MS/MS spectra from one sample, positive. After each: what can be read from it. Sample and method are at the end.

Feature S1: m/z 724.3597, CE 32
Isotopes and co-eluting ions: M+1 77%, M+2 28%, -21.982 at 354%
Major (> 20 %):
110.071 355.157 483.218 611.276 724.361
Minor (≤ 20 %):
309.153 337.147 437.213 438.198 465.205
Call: By mass alone: 110.071 C5H8N3+. Often a marker: 110.071 (histidine immonium); isomers are possible. Elutes at 376 s.

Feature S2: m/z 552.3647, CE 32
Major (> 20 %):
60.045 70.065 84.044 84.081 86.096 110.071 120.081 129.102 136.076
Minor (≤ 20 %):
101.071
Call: Ranked ion formulas (unconfirmed): C29H50N3O7+ (97% of fragment height). The first would be C29H49N3O7 as [M+H]+. Under C29H50N3O7+: main product ions: 136.076 C8H10NO+, 129.102 C6H13N2O+, 120.081 C8H10N+, 110.071 C5H8N3+, 101.071 C4H9N2O+, 86.096 C5H12N+, 84.081 C5H10N+, 84.044 C4H6NO+, 70.065 C4H8N+, 60.045 C2H6NO+. The spectrum may be mixed. Elutes at 376 s.

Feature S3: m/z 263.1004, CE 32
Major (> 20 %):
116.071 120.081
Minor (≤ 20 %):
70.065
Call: Tentatively 1-[1,3-dihydroxy-2-(hydroxymethyl)propan-2-yl]-3-phenylurea, O=C(Nc1ccccc1)NC(CO)(CO)CO (C11H16N2O4, [M+Na]+). This ion alone may not settle the call. Estimated probability 0.51. The spectrum may be mixed. Elutes at 375 s.
Peak formulas, by exact mass: 70.065 C4H8N+; 116.071 C5H10NO2+; 120.081 C8H10N+

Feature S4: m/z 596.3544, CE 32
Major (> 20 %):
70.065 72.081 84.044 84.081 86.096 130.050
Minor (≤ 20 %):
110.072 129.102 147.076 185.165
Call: Ranked ion formulas (unconfirmed): C30H50N3O9+ (97% of fragment height). The first would be C30H49N3O9 as [M+H]+. Under C30H50N3O9+: peaks explained: 185.165 C10H21N2O+, 147.076 C5H11N2O3+, 130.050 C5H8NO3+, 129.102 C6H13N2O+, 110.072 C5H8N3+, 86.096 C5H12N+, 84.081 C5H10N+, 84.044 C4H6NO+, 72.081 C4H10N+, 70.065 C4H8N+. The spectrum may be mixed. Elutes at 380 s.

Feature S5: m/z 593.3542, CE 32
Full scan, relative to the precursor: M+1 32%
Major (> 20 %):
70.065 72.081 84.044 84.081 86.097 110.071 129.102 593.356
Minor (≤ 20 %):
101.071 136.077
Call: Ranked ion formulas (unconfirmed): C30H49N4O8+ (85% of fragment height). The first would be C30H48N4O8 as [M+H]+. Under C30H49N4O8+: fragment formulas: 136.077 C8H10NO+, 129.102 C6H13N2O+, 110.071 C5H8N3+, 101.071 C4H9N2O+, 86.097 C5H12N+, 84.081 C5H10N+, 84.044 C4H6NO+, 72.081 C4H10N+, 70.065 C4H8N+. Elutes at 377 s.

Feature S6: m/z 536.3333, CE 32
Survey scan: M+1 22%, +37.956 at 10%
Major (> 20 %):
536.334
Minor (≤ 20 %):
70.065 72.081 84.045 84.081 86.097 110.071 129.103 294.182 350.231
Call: By mass alone: 129.103 C6H13N2O+, 110.071 C5H8N3+, 86.097 C5H12N+, 84.081 C5H10N+, 84.045 C4H6NO+, 72.081 C4H10N+, 70.065 C4H8N+. Often a marker: 110.071 (histidine immonium), 86.097 (leucine or isoleucine immonium), 84.081 (lysine or pipecolate immonium); isomers are possible. Ranked ion formulas (unconfirmed): C28H46N3O7+ (86% of fragment height). Elutes at 363 s.

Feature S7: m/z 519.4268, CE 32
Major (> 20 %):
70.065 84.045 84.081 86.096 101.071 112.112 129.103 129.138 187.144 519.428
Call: Ranked ion formulas (unconfirmed): C30H55N4O3+ (89% of fragment height). The first would be C30H54N4O3 as [M+H]+. Under C30H55N4O3+: peaks explained: 187.144 C9H19N2O2+, 129.138 C7H17N2+, 129.103 C6H13N2O+, 112.112 C7H14N+, 101.071 C4H9N2O+, 86.096 C5H12N+, 84.081 C5H10N+, 84.045 C4H6NO+, 70.065 C4H8N+. The spectrum may be mixed. Elutes at 374 s.

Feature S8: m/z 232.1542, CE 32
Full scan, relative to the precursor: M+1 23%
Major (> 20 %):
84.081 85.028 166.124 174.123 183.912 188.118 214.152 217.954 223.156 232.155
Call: Best ion formula, uncertain: C11H22NO4+. Some main peaks are unassigned, so the spectrum may be mixed. Elutes at 380 s.

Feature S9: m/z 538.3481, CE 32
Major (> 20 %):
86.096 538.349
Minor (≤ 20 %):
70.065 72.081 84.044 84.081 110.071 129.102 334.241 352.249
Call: Best ion formula, uncertain: C28H48N3O7+. Estimated probability 0.63. The spectrum may be mixed. Elutes at 373 s.
Peak formulas, by exact mass: 70.065 C4H8N+; 72.081 C4H10N+; 84.044 C4H6NO+; 84.081 C5H10N+; 86.096 C5H12N+; 110.071 C5H8N3+; 129.102 C6H13N2O+; 352.249 C20H34NO4+; 538.349 C28H48N3O7+ precursor

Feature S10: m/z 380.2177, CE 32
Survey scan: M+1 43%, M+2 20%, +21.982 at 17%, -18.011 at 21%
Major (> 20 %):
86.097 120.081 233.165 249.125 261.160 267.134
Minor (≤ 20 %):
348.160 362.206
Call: [M+H]+ of C19H29N3O5; a weak lead is Leu-Phe-Thr, CC(C)CC(N)C(=O)NC(Cc1ccccc1)C(=O)NC(C(=O)O)C(C)O or something close to it. Estimated probability 0.52. Elutes at 382 s.
Peak formulas, by exact mass: 86.097 C5H12N+; 120.081 C8H10N+; 233.165 C14H21N2O+; 261.160 C15H21N2O2+; 267.134 C13H19N2O4+
Candidates for C19H29N3O5 [M+H]+, with the chance of each: Ile-Phe-Thr, CCC(C)C(N)C(=O)NC(Cc1ccccc1)C(=O)NC(C(=O)O)C(C)O (22%); Leu-Phe-Thr, CC(C)CC(N)C(=O)NC(Cc1ccccc1)C(=O)NC(C(=O)O)C(C)O (19%); not listed (59%)

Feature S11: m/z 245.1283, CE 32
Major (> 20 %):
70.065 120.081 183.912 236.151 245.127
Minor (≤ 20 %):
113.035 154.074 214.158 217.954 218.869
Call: [M+H]+ of C14H16N2O2; a weak lead is cyclo(L-Phe-D-Pro), O=C1NC(Cc2ccccc2)C(=O)N2CCCC12 or something close to it. The spectrum may be mixed. Elutes at 380 s.

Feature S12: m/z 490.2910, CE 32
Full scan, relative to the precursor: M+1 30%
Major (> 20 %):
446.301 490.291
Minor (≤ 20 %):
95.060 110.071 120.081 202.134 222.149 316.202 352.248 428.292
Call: Best ion formula, uncertain: C26H40N3O6+. Estimated probability 0.85. Elutes at 370 s.
Peak formulas, by exact mass: 95.060 C5H7N2+; 110.071 C5H8N3+; 120.081 C8H10N+; 316.202 C18H26N3O2+; 428.292 C25H38N3O3+ (CH2O3 lost); 446.301 C25H40N3O4+ (CO2 lost); 490.291 C26H40N3O6+ precursor

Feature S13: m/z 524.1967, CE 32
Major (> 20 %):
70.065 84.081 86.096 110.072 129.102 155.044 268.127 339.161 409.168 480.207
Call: Ion C20H31N5NaO10+, likely [M+Na]+ of C20H31N5O10; structure open. This ion alone may not settle the call. Estimated probability 0.75. The spectrum may be mixed. Elutes at 374 s.
Peak formulas, by exact mass: 70.065 C4H8N+; 84.081 C5H10N+; 86.096 C5H12N+; 110.072 C5H8N3+; 129.102 C6H13N2O+; 268.127 C10H19N3NaO4+; 409.168 C16H26N4NaO7+; 480.207 C19H31N5NaO8+ (CO2 lost)

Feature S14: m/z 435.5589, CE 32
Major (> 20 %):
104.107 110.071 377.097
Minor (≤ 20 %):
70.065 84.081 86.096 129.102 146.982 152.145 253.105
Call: By mass alone: 129.102 C6H13N2O+, 110.071 C5H8N3+, 104.107 C5H14NO+, 86.096 C5H12N+, 84.081 C5H10N+, 70.065 C4H8N+. Often a marker: 110.071 (histidine immonium), 104.107 (choline), 86.096 (leucine or isoleucine immonium); isomers are possible. The spectrum may be mixed. Elutes at 371 s.

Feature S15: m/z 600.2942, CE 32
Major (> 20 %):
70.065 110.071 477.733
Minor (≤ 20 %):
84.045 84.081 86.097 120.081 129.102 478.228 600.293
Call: By mass alone: 129.102 C6H13N2O+, 120.081 C8H10N+, 110.071 C5H8N3+, 86.097 C5H12N+, 84.081 C5H10N+, 84.045 C4H6NO+, 70.065 C4H8N+. Often a marker: 120.081 (phenylalanine immonium), 110.071 (histidine immonium), 84.081 (lysine or pipecolate immonium); isomers are possible. The spectrum may be mixed. Elutes at 372 s.

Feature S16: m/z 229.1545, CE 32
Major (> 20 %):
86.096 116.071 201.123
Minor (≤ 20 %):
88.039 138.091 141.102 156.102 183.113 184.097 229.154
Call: Ion C11H21N2O3+, likely [M+H]+ of C11H20N2O3; structure open. Estimated probability 0.71. The spectrum may be mixed. Elutes at 364 s.
Peak formulas, by exact mass: 86.096 C5H12N+; 88.039 C3H6NO2+; 116.071 C5H10NO2+; 138.091 C8H12NO+ (C3H9NO2 lost); 141.102 C7H13N2O+ (C4H8O2 lost); 156.102 C8H14NO2+ (C3H7NO lost); 183.113 C9H15N2O2+ (C2H6O lost); 184.097 C9H14NO3+ (C2H7N lost); 201.123 C9H17N2O3+ (C2H4 lost); 229.154 C11H21N2O3+ precursor

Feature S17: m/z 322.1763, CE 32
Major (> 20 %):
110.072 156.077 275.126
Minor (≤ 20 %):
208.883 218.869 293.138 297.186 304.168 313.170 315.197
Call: Ion C16H24N3O4+, likely [M+H]+ of C16H23N3O4; structure open. Estimated probability 0.83. Elutes at 380 s.
Peak formulas, by exact mass: 110.072 C5H8N3+; 156.077 C6H10N3O2+; 275.126 C14H17N3O3+•; 293.138 C14H19N3O4+•

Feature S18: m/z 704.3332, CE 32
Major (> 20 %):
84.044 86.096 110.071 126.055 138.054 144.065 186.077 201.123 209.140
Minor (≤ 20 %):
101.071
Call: Ion C29H47N9NaO10+, likely [M+Na]+ of C29H47N9O10; structure open. This ion alone may not settle the call. Estimated probability 0.86. The spectrum may be mixed. Elutes at 367 s.
Peak formulas, by exact mass: 84.044 C4H6NO+; 86.096 C5H12N+; 101.071 C4H9N2O+; 110.071 C5H8N3+; 126.055 C6H8NO2+; 138.054 C5H6N4O+•; 144.065 C6H10NO3+; 201.123 C9H17N2O3+; 209.140 C10H17N4O+

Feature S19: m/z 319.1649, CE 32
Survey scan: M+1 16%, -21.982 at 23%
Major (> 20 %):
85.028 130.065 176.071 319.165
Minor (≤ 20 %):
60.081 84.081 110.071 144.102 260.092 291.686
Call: Tentatively C[N+](C)(C)CC(CC(=O)[O-])OC(=O)Cc1c[nH]c2ccccc12 (C17H22N2O4, [M+H]+). Estimated probability 0.64. Elutes at 365 s.
Peak formulas, by exact mass: 60.081 C3H10N+; 84.081 C5H10N+; 85.028 C4H5O2+; 130.065 C9H8N+; 144.102 C7H14NO2+; 176.071 C10H10NO2+; 260.092 C14H14NO4+ (C3H9N lost); 319.165 C17H23N2O4+ precursor
Candidates for C17H22N2O4 [M+H]+, with the chance of each: C[N+](C)(C)CC(CC(=O)[O-])OC(=O)Cc1c[nH]c2ccccc12 (64%); not listed (36%)

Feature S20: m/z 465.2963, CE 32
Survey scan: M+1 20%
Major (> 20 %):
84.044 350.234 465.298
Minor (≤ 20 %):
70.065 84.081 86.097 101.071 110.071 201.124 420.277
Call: By mass alone: 110.071 C5H8N3+, 101.071 C4H9N2O+, 86.097 C5H12N+, 84.081 C5H10N+, 84.044 C4H6NO+, 70.065 C4H8N+. Often a marker: 110.071 (histidine immonium), 86.097 (leucine or isoleucine immonium), 84.081 (lysine or pipecolate immonium); isomers are possible. Elutes at 382 s.

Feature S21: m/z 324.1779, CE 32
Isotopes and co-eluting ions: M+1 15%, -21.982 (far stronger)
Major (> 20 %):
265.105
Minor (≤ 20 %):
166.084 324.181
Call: Likely the lipid CAR 8:1;O (C15H27NO5, [M+Na]+). Estimated probability 0.79. Elutes at 374 s.
Peak formulas, by exact mass: 265.105 C12H18NaO5+ (C3H9N lost); 324.181 C15H27NNaO5+ precursor

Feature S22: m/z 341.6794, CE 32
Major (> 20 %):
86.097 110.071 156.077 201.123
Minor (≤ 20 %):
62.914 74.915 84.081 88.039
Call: By mass alone: 110.071 C5H8N3+, 88.039 C3H6NO2+, 86.097 C5H12N+, 84.081 C5H10N+. Often a marker: 110.071 (histidine immonium), 86.097 (leucine or isoleucine immonium), 84.081 (lysine or pipecolate immonium); isomers are possible. Elutes at 376 s.

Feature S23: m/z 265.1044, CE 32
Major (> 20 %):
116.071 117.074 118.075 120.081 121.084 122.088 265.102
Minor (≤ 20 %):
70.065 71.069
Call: By mass alone: 120.081 C8H10N+, 116.071 C5H10NO2+, 70.065 C4H8N+. Often a marker: 120.081 (phenylalanine immonium); isomers are possible. The spectrum may be mixed. Elutes at 374 s.

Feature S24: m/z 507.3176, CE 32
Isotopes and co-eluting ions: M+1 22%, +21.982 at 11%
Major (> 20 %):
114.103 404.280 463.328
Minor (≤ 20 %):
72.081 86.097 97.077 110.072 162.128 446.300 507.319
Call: Best ion formula, uncertain: C26H43N4O6+. This ion alone may not settle the call. Estimated probability 0.66. Elutes at 379 s.
Peak formulas, by exact mass: 72.081 C4H10N+; 86.097 C5H12N+; 97.077 C5H9N2+; 110.072 C5H8N3+; 114.103 C5H12N3+; 162.128 C11H16N+; 404.280 C24H38NO4+; 463.328 C25H43N4O4+ (CO2 lost); 507.319 C26H43N4O6+ precursor

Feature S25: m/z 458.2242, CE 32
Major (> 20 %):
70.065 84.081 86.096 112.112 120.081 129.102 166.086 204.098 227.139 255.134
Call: Ion C19H32N5O8+, likely [M+H]+ of C19H31N5O8; structure open. This scan alone may not settle the call. Estimated probability 0.75. The spectrum may be mixed. Elutes at 372 s.
Peak formulas, by exact mass: 70.065 C4H8N+; 84.081 C5H10N+; 86.096 C5H12N+; 112.112 C7H14N+; 120.081 C8H10N+; 129.102 C6H13N2O+; 166.086 C9H12NO2+; 204.098 C7H14N3O4+; 227.139 C11H19N2O3+; 255.134 C12H19N2O4+

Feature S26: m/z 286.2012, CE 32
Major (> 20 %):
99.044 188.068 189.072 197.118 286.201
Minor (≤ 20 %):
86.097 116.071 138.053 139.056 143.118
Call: Best ion formula, uncertain: C15H28NO4+. This scan alone may not settle the call. Estimated probability 0.74. The spectrum may be mixed. Elutes at 363 s.
Peak formulas, by exact mass: 86.097 C5H12N+; 99.044 C5H7O2+; 116.071 C5H10NO2+; 197.118 C11H17O3+ (C4H11NO lost); 286.201 C15H28NO4+ precursor

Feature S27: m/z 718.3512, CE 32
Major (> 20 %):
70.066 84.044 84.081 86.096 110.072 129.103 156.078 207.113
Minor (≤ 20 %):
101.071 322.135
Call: Ion C32H48N9O10+, likely [M+H]+ of C32H47N9O10; structure open. Estimated probability 0.85. The spectrum may be mixed. Elutes at 367 s.
Peak formulas, by exact mass: 70.066 C4H8N+; 84.044 C4H6NO+; 84.081 C5H10N+; 86.096 C5H12N+; 101.071 C4H9N2O+; 110.072 C5H8N3+; 129.103 C6H13N2O+; 156.078 C6H10N3O2+; 207.113 C11H15N2O2+

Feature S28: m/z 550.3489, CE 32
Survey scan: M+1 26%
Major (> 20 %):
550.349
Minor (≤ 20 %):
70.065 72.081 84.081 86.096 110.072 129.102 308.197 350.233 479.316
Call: Ranked ion formulas (unconfirmed): C29H48N3O7+ (79% of fragment height). The first would be C29H47N3O7 as [M+H]+. Under C29H48N3O7+: fragment formulas: 350.233 C20H32NO4+, 308.197 C16H26N3O3+, 129.102 C6H13N2O+, 110.072 C5H8N3+, 86.096 C5H12N+, 84.081 C5H10N+, 72.081 C4H10N+, 70.065 C4H8N+. Elutes at 368 s.

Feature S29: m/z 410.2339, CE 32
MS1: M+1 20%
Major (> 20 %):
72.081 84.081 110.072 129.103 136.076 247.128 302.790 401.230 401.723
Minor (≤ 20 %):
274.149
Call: By mass alone: 136.076 C8H10NO+, 129.103 C6H13N2O+, 84.081 C5H10N+, 72.081 C4H10N+. Often a marker: 136.076 (tyrosine immonium), 84.081 (lysine or pipecolate immonium); isomers are possible. Elutes at 368 s.

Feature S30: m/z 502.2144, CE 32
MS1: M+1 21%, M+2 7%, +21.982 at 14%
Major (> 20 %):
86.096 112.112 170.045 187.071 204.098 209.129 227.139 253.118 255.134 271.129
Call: Ion C20H32N5O10+, likely [M+H]+ of C20H31N5O10; structure open. Estimated probability 0.81. Elutes at 374 s.
Peak formulas, by exact mass: 86.096 C5H12N+; 112.112 C7H14N+; 170.045 C7H8NO4+; 187.071 C7H11N2O4+; 204.098 C7H14N3O4+; 209.129 C11H17N2O2+; 227.139 C11H19N2O3+; 253.118 C12H17N2O4+; 255.134 C12H19N2O4+; 271.129 C12H19N2O5+

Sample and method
Instrument: Thermo Q Exactive HF-X Orbitrap
Run type: pooled QC
Sample metadata: chromatography: Reversed phase; Acquity UPLC HSS T3 C18 (100 x 2.1mm, 1.8um); material: Seminal plasma
Project: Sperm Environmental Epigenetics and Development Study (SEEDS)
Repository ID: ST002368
